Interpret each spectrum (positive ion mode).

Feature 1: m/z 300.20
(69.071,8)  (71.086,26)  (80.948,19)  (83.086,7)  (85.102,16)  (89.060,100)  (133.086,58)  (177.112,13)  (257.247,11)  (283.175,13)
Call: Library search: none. No formula scored well. Small ions: 89.060 C4H9O2+, 85.102 C6H13+, 83.086 C6H11+, 71.086 C5H11+, 69.071 C5H9+. Retention time: 1.1 min.

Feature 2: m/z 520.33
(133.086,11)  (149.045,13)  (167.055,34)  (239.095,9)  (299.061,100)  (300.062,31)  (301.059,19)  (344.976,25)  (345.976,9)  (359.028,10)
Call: Likely siloxane background ion. Retention time: 1.1 min.

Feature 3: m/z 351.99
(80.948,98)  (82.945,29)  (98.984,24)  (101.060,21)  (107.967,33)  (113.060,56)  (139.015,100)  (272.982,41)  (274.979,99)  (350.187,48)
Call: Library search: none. No formula scored well. Small ions: 113.060 C6H9O2+, 101.060 C5H9O2+. Retention time: 1.1 min.

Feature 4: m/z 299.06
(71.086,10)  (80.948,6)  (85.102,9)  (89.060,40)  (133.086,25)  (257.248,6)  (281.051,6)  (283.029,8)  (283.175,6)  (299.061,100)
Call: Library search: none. No formula scored well. Small ions: 89.060 C4H9O2+, 85.102 C6H13+, 71.086 C5H11+. Retention time: 1.1 min.

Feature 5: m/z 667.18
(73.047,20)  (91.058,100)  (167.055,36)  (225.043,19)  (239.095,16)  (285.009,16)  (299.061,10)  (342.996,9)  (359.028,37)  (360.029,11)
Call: Likely siloxane background ion. Retention time: 1.1 min.

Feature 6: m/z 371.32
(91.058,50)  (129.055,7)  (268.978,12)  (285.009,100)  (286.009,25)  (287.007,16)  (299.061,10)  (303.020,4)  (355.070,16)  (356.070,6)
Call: Likely siloxane background ion. Retention time: 1.1 min.

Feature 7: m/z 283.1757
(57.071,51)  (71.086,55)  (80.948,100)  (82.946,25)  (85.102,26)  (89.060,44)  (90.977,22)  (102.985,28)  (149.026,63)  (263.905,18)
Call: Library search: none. No formula scored well. Small ions: 89.060 C4H9O2+, 85.102 C6H13+, 71.086 C5H11+. Retention time: 1.1 min.

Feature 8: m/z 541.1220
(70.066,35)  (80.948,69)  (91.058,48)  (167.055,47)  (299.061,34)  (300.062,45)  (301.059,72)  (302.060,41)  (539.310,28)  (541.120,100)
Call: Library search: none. No formula scored well. Small ions: 70.066 C4H8N+. Retention time: 1.1 min.

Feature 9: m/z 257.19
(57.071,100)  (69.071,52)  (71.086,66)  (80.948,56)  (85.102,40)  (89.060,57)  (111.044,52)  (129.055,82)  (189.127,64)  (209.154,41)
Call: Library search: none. No formula scored well. Small ions: 85.102 C6H13+, 71.086 C5H11+, 69.071 C5H9+. Retention time: 1.1 min.

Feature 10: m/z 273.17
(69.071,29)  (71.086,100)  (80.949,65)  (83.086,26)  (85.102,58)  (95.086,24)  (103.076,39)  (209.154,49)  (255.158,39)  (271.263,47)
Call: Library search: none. No formula scored well. Small ions: 103.076 C5H11O2+, 95.086 C7H11+, 85.102 C6H13+, 83.086 C6H11+, 71.086 C5H11+, 69.071 C5H9+. Retention time: 1.1 min.

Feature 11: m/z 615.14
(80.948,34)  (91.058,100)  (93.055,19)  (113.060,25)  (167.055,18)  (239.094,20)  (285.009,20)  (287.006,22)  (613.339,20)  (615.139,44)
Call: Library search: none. No formula scored well. Small ions: 113.060 C6H9O2+, 93.055 C3H9O3+. Retention time: 1.2 min.

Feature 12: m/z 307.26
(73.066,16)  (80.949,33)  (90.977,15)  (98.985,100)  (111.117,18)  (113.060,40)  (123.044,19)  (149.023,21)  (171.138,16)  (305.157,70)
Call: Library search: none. No formula scored well. Small ions: 111.117 C8H15+, 73.066 C4H9O+. Retention time: 1.2 min.

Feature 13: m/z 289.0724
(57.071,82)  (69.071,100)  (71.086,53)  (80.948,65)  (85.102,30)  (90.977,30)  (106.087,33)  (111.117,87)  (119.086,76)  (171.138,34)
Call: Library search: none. No formula scored well. Small ions: 119.086 C9H11+, 111.117 C8H15+, 106.087 C4H12NO2+, 85.102 C6H13+, 71.086 C5H11+, 69.071 C5H9+, 57.071 C4H9+. Retention time: 1.2 min.

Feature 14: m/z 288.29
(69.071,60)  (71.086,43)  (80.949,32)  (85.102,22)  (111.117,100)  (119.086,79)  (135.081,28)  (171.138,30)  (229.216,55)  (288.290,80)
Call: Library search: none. No formula scored well. Small ions: 85.102 C6H13+, 71.086 C5H11+, 69.071 C5H9+. Retention time: 1.2 min.

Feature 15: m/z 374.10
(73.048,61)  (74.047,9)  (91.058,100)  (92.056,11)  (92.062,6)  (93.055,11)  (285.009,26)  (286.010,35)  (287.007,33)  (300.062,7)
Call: Likely metal adduct ion. Retention time: 1.2 min.

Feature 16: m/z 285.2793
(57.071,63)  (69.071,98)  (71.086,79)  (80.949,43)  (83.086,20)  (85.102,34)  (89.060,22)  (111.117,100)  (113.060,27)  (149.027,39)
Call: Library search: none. No formula scored well. Small ions: 111.117 C8H15+, 89.060 C4H9O2+, 85.102 C6H13+, 83.086 C6H11+, 71.086 C5H11+, 69.071 C5H9+. Retention time: 1.2 min.

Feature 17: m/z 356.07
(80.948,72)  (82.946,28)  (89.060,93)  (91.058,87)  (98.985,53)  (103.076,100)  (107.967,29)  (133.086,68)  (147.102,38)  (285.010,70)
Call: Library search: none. No formula scored well. Small ions: 103.076 C5H11O2+, 89.060 C4H9O2+. Retention time: 1.2 min.

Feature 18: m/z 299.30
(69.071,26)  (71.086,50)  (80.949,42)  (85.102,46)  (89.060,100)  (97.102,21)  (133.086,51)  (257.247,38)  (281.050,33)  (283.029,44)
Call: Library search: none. No formula scored well. Small ions: 97.102 C7H13+, 89.060 C4H9O2+, 85.102 C6H13+, 71.086 C5H11+, 69.071 C5H9+. Retention time: 1.2 min.

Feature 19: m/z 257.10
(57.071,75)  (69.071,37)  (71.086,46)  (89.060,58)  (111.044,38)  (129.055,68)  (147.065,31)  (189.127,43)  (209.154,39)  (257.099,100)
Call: Possibly a dimer of the ion at 129.055. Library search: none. No formula scored well. Small ions: 129.055 C6H9O3+, 89.060 C4H9O2+, 71.086 C5H11+, 69.071 C5H9+. Retention time: 1.2 min.

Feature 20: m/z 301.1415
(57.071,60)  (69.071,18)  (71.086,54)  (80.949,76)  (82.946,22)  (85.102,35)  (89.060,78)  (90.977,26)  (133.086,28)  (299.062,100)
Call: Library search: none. No formula scored well. Small ions: 89.060 C4H9O2+, 85.102 C6H13+, 71.086 C5H11+. Retention time: 1.2 min.

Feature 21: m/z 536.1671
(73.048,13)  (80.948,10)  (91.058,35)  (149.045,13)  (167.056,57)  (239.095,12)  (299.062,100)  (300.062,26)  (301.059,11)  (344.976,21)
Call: Likely siloxane background ion. Retention time: 1.2 min.

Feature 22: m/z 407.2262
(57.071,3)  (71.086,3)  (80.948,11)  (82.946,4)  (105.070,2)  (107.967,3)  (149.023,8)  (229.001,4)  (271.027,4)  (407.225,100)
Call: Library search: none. No formula scored well. Small ions: 105.070 C8H9+, 71.086 C5H11+, 57.071 C4H9+. Retention time: 1.2 min.

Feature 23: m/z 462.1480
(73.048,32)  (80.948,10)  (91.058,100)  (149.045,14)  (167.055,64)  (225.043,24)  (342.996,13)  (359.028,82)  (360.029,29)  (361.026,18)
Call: Likely siloxane background ion. Retention time: 1.2 min.

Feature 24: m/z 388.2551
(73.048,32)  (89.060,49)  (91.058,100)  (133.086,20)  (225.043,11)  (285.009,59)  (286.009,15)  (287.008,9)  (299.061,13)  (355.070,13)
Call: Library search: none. No formula scored well. Small ions: 89.060 C4H9O2+. Retention time: 1.3 min.

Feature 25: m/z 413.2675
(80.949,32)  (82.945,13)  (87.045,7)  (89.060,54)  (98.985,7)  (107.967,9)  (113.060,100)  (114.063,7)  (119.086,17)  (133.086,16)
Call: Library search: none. No formula scored well. Small ions: 119.086 C9H11+, 113.060 C6H9O2+, 89.060 C4H9O2+, 87.045 C4H7O2+. Retention time: 1.3 min.

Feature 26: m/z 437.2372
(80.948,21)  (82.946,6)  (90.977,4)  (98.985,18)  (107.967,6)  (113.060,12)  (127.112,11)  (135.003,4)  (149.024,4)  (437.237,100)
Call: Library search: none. No formula scored well. Small ions: 127.112 C8H15O+, 113.060 C6H9O2+. Retention time: 1.3 min.

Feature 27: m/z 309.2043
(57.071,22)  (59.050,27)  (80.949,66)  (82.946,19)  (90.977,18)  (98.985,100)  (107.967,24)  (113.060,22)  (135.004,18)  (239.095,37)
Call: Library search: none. No formula scored well. Small ions: 113.060 C6H9O2+, 59.050 C3H7O+. Retention time: 1.3 min.

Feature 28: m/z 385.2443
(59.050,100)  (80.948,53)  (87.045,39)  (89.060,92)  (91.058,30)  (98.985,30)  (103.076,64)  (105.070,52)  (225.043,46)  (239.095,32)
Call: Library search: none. No formula scored well. Small ions: 105.070 C8H9+, 103.076 C5H11O2+, 89.060 C4H9O2+, 87.045 C4H7O2+, 59.050 C3H7O+. Retention time: 1.3 min.

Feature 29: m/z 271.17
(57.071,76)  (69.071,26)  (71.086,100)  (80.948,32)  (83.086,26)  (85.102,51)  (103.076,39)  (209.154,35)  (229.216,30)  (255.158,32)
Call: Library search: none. No formula scored well. Small ions: 85.102 C6H13+, 83.086 C6H11+, 71.086 C5H11+, 69.071 C5H9+. Retention time: 1.3 min.

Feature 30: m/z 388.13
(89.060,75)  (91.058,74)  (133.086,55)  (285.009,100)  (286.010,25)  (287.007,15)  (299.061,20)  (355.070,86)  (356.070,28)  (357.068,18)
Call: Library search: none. No formula scored well. Small ions: 89.060 C4H9O2+. Retention time: 1.3 min.

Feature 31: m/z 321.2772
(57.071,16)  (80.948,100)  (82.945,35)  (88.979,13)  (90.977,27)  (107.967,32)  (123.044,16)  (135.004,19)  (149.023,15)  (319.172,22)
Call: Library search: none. No formula scored well. Small ions: 123.044 C7H7O2+, 57.071 C4H9+. Retention time: 1.3 min.

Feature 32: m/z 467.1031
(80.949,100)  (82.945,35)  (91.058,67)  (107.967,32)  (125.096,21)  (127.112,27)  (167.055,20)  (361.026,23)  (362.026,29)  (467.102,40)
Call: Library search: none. No formula scored well. Small ions: 125.096 C8H13O+. Retention time: 1.3 min.

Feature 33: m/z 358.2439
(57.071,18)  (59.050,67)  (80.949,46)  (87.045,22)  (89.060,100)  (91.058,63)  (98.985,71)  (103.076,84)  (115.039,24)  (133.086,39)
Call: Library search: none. No formula scored well. Small ions: 115.039 C5H7O3+, 103.076 C5H11O2+, 89.060 C4H9O2+, 87.045 C4H7O2+, 59.050 C3H7O+, 57.071 C4H9+. Retention time: 1.3 min.

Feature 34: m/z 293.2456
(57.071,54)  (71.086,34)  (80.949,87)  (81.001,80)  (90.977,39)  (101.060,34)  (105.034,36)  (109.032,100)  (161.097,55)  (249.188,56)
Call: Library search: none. No formula scored well. Small ions: 101.060 C5H9O2+, 71.086 C5H11+. Retention time: 1.3 min.

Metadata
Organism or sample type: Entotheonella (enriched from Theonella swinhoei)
Mass spectrometer: Q Exactive
Data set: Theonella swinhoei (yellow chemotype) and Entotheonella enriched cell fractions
